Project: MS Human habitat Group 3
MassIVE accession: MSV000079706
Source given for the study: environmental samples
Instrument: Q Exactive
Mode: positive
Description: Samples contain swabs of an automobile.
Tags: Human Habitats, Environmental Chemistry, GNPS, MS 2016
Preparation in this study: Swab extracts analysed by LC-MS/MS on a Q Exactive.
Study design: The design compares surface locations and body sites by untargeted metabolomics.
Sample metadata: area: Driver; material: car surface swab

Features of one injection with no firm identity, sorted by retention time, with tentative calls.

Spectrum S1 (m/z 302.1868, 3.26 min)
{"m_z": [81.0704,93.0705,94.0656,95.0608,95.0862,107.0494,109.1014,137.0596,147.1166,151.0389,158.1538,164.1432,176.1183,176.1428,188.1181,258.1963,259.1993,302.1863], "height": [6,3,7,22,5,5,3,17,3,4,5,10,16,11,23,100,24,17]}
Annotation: Ranked ion formulas (unconfirmed): C17H24N3O2+ (86% of fragment height). Losses from the precursor: CO2 to 258.1963. Low-mass fragments fit 164.1432 C11H18N+, 95.0608 C5H7N2+, 94.0656 C6H8N+, 81.0704 C6H9+.

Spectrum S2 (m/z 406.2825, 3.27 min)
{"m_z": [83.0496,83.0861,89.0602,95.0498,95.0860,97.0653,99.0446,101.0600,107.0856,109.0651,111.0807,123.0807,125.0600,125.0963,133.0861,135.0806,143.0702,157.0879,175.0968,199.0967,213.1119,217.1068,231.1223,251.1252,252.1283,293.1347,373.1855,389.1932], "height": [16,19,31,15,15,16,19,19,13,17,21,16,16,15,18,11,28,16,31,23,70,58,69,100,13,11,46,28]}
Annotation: Low-mass fragments fit 125.0600 C7H9O2+, 111.0807 C7H11O+, 109.0651 C7H9O+, 107.0856 C8H11+, 101.0600 C5H9O2+, 99.0446 C5H7O2+, 97.0653 C6H9O+, 95.0860 C7H11+, 95.0498 C6H7O+, 89.0602 C4H9O2+, 83.0861 C6H11+, 83.0496 C5H7O+.

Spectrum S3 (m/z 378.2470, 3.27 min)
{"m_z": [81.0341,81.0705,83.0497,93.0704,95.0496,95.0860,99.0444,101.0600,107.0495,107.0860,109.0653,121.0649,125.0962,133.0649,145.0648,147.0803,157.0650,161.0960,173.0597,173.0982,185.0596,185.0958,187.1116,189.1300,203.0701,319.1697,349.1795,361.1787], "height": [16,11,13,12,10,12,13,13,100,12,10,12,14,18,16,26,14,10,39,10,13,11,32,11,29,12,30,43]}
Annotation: Low-mass fragments fit 121.0649 C8H9O+, 109.0653 C7H9O+, 107.0860 C8H11+, 107.0495 C7H7O+, 101.0600 C5H9O2+, 99.0444 C5H7O2+, 95.0860 C7H11+, 95.0496 C6H7O+, 93.0704 C7H9+, 83.0497 C5H7O+, 81.0705 C6H9+, 81.0341 C5H5O+.

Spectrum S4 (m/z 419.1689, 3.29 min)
{"m_z": [89.0601,107.0494,145.0647,159.0804,167.0701,168.0735,173.0596,181.0494,187.0750,199.0963,205.0857,206.0892,217.0858,218.0894,247.0963,269.0804,291.1003,315.0858,316.0894,323.1263,330.1094,331.1132,343.1168,351.1221,352.1264,369.1319,383.1483,384.1513], "height": [5,10,7,7,52,6,18,6,7,5,31,5,27,5,14,6,6,61,16,6,100,27,11,9,5,5,16,5], "annotation": ["C4H9O2+","C7H7O+","C10H9O+","C11H11O+","C9H11O3+","","C11H9O2+","C9H9O4+","C12H11O2+","C10H15O4+","C12H13O3+","","C13H13O3+","","C14H15O4+ (loss of C8H12O4)","C16H13O4+ (loss of C6H14O4)","","C17H15O6+ (loss of C5H12O2)","","","C18H18O6+•","","C19H19O6+ (loss of C3H8O2)","C21H19O5+ (loss of CH8O3)","","","C22H23O6+ (loss of 2 H2O)",""]}
Annotation: [M+H]+ of C22H26O8; probably syringaresinol, COc1cc(C2OCC3C(c4cc(OC)c(O)c(OC)c4)OCC23)cc(OC)c1O or a near isomer.
Ranked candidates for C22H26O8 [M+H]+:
syringaresinol, COc1cc(C2OCC3C(c4cc(OC)c(O)c(OC)c4)OCC23)cc(OC)c1O 0.33
not listed 0.67

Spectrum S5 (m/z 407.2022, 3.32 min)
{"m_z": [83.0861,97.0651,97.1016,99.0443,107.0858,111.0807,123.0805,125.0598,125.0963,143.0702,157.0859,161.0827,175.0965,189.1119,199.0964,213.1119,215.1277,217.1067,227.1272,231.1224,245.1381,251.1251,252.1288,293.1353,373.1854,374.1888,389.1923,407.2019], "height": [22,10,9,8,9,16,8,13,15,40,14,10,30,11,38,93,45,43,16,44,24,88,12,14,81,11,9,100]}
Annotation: Low-mass fragments fit 157.0859 C8H13O3+, 125.0598 C7H9O2+, 111.0807 C7H11O+, 107.0858 C8H11+, 99.0443 C5H7O2+, 97.1016 C7H13+, 97.0651 C6H9O+, 83.0861 C6H11+.

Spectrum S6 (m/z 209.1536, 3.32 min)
{"m_z": [81.0705,93.0704,95.0497,95.0860,99.0445,105.0339,105.0702,107.0859,109.0651,109.1015,119.0857,121.0650,121.1013,123.0806,123.1170,125.0599,133.1012,135.0805,135.1167,139.1117,149.0597,151.1118,153.0909,173.1324,177.0545,191.1429,193.1223,209.1535], "height": [33,42,17,24,56,31,20,50,23,24,19,35,28,27,31,26,62,49,19,52,100,34,30,19,20,19,25,71], "annotation": ["C6H9+ (loss of C7H12O2)","C7H9+ (loss of C6H12O2)","C6H7O+ (loss of C7H14O)","C7H11+ (loss of C6H10O2)","C5H7O2+ (loss of C8H14)","C7H5O+ (loss of C6H16O)","C8H9+ (loss of C5H12O2)","C8H11+ (loss of C5H10O2)","C7H9O+ (loss of C6H12O)","C8H13+ (loss of C5H8O2)","C9H11+ (loss of C4H10O2)","C8H9O+ (loss of C5H12O)","C9H13+ (loss of C4H8O2)","","C9H15+ (loss of C4H6O2)","C7H9O2+ (loss of C6H12)","","","C10H15+ (loss of C3H6O2)","C9H15O+ (loss of C4H6O)","","C10H15O+ (loss of C3H6O)","C9H13O2+ (loss of C4H8)","C13H17+ (loss of 2 H2O)","","C13H19O+ (loss of H2O)","C12H17O2+ (loss of CH4)","C13H21O2+ precursor"]}
Annotation: C13H21O2+; most likely C13H20O2 as [M+H]+. No structure assigned.
Ranked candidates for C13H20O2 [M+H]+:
hydroxy-beta-ionone, CC(=O)C=CC1=C(C)CC(O)CC1(C)C 0.06
CC(=O)C=CC12OC1(C)CCCC2(C)C 0.04
not listed 0.90

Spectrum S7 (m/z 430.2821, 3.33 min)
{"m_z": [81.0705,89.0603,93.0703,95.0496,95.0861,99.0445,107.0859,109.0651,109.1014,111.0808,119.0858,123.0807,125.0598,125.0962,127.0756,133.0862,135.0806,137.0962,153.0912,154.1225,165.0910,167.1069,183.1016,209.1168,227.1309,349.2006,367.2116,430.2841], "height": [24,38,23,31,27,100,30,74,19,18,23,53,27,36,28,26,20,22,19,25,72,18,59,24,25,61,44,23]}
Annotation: Low-mass fragments fit 137.0962 C9H13O+, 127.0756 C7H11O2+, 125.0598 C7H9O2+, 119.0858 C9H11+, 111.0808 C7H11O+, 109.1014 C8H13+, 109.0651 C7H9O+, 107.0859 C8H11+, 99.0445 C5H7O2+, 95.0861 C7H11+, 95.0496 C6H7O+, 93.0703 C7H9+, 89.0603 C4H9O2+, 81.0705 C6H9+.

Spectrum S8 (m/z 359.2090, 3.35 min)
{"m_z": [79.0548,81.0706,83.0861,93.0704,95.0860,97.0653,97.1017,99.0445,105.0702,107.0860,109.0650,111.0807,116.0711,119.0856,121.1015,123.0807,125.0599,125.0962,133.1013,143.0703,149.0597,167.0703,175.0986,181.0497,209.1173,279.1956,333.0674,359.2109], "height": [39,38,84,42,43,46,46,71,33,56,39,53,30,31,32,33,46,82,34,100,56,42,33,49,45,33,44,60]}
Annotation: Low-mass fragments fit 143.0703 C7H11O3+, 125.0599 C7H9O2+, 121.1015 C9H13+, 119.0856 C9H11+, 116.0711 C5H10NO2+, 111.0807 C7H11O+, 109.0650 C7H9O+, 107.0860 C8H11+, 105.0702 C8H9+, 99.0445 C5H7O2+, 97.1017 C7H13+, 97.0653 C6H9O+, 95.0860 C7H11+, 93.0704 C7H9+, 83.0861 C6H11+, 81.0706 C6H9+, 79.0548 C6H7+.
